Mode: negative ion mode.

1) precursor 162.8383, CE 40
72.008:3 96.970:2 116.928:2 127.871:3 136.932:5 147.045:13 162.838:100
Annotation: Likely inorganic or metal-containing ion. A better scan would help confirm this. Retention time: 2.3 min.

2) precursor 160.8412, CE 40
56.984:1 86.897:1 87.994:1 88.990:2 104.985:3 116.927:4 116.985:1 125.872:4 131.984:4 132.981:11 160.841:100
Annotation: Likely inorganic or metal-containing ion. Retention time: 2.3 min.

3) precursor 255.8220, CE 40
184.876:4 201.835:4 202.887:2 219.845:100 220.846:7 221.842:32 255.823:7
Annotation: Likely inorganic or metal-containing ion. Retention time: 2.3 min.

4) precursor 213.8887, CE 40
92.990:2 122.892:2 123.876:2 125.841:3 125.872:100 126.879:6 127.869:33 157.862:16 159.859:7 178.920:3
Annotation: Likely inorganic or metal-containing ion. Retention time: 2.3 min.

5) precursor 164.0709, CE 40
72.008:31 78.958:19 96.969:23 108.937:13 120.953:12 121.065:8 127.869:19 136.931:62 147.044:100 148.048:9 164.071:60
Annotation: Best structure, with high confidence: Phenylalanine, NC(Cc1ccccc1)C(=O)O (C9H11NO2, [M-H]-). The spectrum may be mixed. Retention time: 2.3 min.

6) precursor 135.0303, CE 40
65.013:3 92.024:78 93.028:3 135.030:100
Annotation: Ion formula C4H7O5-; adduct and structure open. May be an in-source fragment. Retention time: 2.3 min.

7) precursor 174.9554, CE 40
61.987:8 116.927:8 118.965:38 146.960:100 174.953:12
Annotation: Likely calcium adduct ion: CaC3H3O6-. Retention time: 2.3 min.

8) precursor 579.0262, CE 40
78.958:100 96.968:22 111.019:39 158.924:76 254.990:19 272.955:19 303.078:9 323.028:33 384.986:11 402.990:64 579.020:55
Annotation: [M-H]- of C15H22N2O18P2; probably Uridine 5'-diphosphoglucuronic acid, O=C(O)C1OC(OP(=O)(O)OP(=O)(O)OCC2OC(n3ccc(=O)[nH]c3=O)C(O)C2O)C(O)C(O)C1O or a near isomer. Likely class: Pyrimidine nucleotides. Retention time: 2.3 min.
Candidates for C15H22N2O18P2 [M-H]-, with the chance of each: Uridine 5'-diphosphoglucuronic acid, O=C(O)C1OC(OP(=O)(O)OP(=O)(O)OCC2OC(n3ccc(=O)[nH]c3=O)C(O)C2O)C(O)C(O)C1O 90% | other 10%
Annotated peaks: 579.020 C15H21N2O18P2- precursor | 402.990 C10H12O15P- | 323.028 C7H17O10P2- | 272.955 C5H7O9P2- | 111.019 C4H3N2O2- | 96.968 H2O4P- | 78.958 O3P-

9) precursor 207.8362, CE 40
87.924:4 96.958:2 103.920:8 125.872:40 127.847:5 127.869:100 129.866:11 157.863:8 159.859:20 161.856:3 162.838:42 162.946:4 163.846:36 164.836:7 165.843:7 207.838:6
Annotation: Likely inorganic or metal-containing ion. Retention time: 2.3 min.

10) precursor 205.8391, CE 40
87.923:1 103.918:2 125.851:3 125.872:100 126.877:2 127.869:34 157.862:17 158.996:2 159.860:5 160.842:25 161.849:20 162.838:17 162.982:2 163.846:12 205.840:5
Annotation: Likely inorganic or metal-containing ion. Retention time: 2.3 min.

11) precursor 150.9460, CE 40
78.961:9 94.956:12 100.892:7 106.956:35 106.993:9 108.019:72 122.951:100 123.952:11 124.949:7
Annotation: Likely inorganic or metal-containing ion. The spectrum may be mixed. Retention time: 2.3 min.

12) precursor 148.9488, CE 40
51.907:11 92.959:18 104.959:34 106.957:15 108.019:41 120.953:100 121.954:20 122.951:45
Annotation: Likely inorganic or metal-containing ion. Retention time: 2.3 min.

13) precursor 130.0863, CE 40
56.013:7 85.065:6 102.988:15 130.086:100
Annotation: Tentative composition C6H12NO2-. Retention time: 2.3 min.

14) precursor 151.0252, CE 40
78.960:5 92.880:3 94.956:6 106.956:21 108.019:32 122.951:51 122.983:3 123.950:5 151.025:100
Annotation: Likely inorganic or metal-containing ion. The spectrum may be mixed. Retention time: 2.3 min.

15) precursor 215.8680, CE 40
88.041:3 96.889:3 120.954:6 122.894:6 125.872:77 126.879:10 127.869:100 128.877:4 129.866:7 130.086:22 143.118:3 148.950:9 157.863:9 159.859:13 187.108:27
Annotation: Likely inorganic or metal-containing ion. Retention time: 2.3 min.

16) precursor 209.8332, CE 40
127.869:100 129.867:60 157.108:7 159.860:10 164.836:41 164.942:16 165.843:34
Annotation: Likely inorganic or metal-containing ion. Retention time: 2.3 min.

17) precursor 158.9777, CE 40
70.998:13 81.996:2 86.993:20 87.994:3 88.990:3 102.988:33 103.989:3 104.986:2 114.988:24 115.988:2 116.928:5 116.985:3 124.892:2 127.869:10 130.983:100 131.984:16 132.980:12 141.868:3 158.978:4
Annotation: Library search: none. No formula scored well. Neutral losses: CO to 130.983, CO2 to 114.988. Retention time: 2.3 min.

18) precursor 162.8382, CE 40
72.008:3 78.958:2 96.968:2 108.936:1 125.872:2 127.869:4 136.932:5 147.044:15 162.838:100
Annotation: Likely inorganic or metal-containing ion. A better scan would help confirm this. Retention time: 2.4 min.

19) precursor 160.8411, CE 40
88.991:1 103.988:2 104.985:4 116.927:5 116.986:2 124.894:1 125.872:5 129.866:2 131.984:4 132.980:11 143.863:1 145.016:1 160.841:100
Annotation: Likely inorganic or metal-containing ion. Retention time: 2.4 min.

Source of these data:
Organism: Homo sapiens
Instrument: Thermo Q Exactive HF-X Orbitrap
Preparation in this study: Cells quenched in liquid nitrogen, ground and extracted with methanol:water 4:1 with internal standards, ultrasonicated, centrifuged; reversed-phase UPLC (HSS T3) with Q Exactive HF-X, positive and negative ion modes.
This injection: material: gastric cancer cells; method: negative ion mode; genotype: ESRP1 knockdown (shRNA); strain: SNU-668 Erastin-resistant; treatment: Knockout
Dataset: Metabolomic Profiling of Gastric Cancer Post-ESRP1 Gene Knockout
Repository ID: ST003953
